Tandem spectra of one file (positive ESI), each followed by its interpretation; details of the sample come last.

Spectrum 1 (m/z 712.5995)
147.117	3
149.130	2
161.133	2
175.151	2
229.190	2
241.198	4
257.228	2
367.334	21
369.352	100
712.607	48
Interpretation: Tentative composition C47H79NNaO2+. Another ion of the same compound would help confirm this. RT 618 s.
Peaks: 369.352 C27H45+; 712.607 C47H79NNaO2+ precursor

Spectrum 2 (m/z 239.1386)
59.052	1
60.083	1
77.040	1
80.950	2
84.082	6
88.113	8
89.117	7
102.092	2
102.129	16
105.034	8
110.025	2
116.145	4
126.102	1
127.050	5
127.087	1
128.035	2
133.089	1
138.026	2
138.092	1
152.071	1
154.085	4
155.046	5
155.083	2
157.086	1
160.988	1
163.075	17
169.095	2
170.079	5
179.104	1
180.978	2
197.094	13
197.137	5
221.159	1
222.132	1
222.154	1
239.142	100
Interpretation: Small ions: 157.086 C8H13O3+, 128.035 C5H6NO3+, 127.050 C5H7N2O2+, 110.025 C5H4NO2+, 102.129 C6H16N+, 102.092 C5H12NO+. Formula: undetermined. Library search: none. RT 807 s.

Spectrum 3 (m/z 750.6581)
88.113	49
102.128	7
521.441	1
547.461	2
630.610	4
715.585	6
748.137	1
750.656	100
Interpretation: Tentative composition C46H88NO6+. This scan alone may not settle the call. RT 510 s.

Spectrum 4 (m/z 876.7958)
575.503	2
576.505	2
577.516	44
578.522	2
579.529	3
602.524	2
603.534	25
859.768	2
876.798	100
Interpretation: Tentative composition C55H104NO6+. What was isolated is the M+2 isotope of that ion. RT 762 s.

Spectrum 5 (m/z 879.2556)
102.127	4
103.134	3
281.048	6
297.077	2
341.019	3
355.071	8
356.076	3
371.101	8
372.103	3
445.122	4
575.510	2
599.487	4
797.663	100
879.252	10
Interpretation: Reads as siloxane background ion. This scan alone may not settle the call. RT 591 s.

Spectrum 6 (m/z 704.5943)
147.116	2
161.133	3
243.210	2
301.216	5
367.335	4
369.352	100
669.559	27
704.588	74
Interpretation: Mass differences fit H2O + NH3 to 669.559. Candidate ion formulas, none certain: C47H78NO3+, score 0.60. If right, neutral C47H77NO3, [M+H]+. If C47H78NO3+: fragment formulas: 669.559 C47H73O2+, 369.352 C27H45+, 367.335 C27H43+, 301.216 C20H29O2+. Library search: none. RT 539 s.

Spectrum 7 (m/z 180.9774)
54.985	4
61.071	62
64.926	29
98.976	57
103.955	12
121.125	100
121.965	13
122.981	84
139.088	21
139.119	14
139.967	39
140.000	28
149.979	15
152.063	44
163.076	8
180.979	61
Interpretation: Reads as inorganic or metal-containing ion. RT 674 s.

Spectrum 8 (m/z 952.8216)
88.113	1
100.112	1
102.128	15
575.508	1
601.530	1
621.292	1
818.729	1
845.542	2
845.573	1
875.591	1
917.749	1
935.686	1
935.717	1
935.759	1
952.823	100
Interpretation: Small ions: 102.128 C6H16N+, 88.113 C5H14N+. Formula: undetermined. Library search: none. RT 592 s.

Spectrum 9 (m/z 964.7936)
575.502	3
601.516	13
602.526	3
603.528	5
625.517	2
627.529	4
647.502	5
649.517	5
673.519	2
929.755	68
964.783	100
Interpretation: Tentative composition C61H106NO7+. This scan alone may not settle the call. RT 551 s.

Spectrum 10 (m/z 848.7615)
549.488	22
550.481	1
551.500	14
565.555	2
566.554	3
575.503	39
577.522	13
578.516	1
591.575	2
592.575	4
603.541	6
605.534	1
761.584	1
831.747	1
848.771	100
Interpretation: Tentative composition C53H100NO6+. RT 669 s.

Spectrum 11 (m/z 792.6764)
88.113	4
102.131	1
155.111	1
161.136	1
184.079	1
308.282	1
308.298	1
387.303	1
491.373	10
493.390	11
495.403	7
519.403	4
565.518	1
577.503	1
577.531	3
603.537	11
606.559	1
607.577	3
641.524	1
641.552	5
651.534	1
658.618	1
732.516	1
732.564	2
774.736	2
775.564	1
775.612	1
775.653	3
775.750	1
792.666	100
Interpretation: Mass differences fit NH3 to 775.653. Small ions: 88.113 C5H14N+. Formula: undetermined. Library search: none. RT 512 s.

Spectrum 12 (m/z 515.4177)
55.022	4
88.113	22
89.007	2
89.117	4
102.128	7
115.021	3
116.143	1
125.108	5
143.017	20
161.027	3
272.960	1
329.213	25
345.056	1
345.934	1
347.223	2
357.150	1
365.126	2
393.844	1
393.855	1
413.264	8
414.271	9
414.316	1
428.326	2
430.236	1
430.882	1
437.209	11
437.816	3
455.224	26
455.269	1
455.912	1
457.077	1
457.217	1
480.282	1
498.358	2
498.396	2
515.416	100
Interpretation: Small ions: 125.108 C7H13N2+, 102.128 C6H16N+, 88.113 C5H14N+. Formula: undetermined. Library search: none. RT 903 s.

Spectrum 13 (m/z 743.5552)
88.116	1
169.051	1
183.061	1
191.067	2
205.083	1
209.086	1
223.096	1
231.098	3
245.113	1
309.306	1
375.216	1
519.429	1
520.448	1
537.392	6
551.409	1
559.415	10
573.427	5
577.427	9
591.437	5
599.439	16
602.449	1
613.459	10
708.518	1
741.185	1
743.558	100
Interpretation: Tentative composition C47H76NaO5+. Another ion of the same compound would help confirm this. RT 512 s.
Peaks: 205.083 C10H14NaO3+; 223.096 C12H15O4+; 537.392 C33H54NaO4+; 573.427 C37H58NaO3+; 591.437 C37H60NaO4+; 613.459 C40H62NaO3+; 743.558 C47H76NaO5+ precursor

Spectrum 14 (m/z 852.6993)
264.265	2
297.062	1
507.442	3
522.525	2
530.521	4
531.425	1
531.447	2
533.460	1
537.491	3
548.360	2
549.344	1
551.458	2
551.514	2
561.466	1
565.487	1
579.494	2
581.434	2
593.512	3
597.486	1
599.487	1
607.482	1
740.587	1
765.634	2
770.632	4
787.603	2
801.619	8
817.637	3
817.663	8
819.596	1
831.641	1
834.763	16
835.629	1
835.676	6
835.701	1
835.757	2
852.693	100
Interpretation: Mass differences fit NH3 to 835.676, H2O + NH3 to 817.663. Formula: undetermined. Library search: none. RT 578 s.

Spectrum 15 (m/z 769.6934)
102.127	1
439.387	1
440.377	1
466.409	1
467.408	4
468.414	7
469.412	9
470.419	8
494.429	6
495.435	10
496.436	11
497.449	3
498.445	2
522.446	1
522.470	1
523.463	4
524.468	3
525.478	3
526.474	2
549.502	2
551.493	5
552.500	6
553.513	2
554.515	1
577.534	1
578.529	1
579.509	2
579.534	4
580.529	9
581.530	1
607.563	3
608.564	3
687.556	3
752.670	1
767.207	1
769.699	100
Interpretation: Mass differences fit NH3 to 752.670. Small ions: 102.127 C6H16N+. Formula: undetermined. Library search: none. RT 590 s.

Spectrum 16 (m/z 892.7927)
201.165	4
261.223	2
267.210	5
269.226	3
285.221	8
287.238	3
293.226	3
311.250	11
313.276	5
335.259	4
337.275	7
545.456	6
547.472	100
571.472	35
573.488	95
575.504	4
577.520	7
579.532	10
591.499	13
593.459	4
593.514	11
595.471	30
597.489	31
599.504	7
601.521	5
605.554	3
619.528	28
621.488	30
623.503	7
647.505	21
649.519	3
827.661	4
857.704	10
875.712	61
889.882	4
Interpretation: Tentative composition C55H106NO7+. RT 586 s.

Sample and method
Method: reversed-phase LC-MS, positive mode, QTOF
Run type: pooled QC
Dataset: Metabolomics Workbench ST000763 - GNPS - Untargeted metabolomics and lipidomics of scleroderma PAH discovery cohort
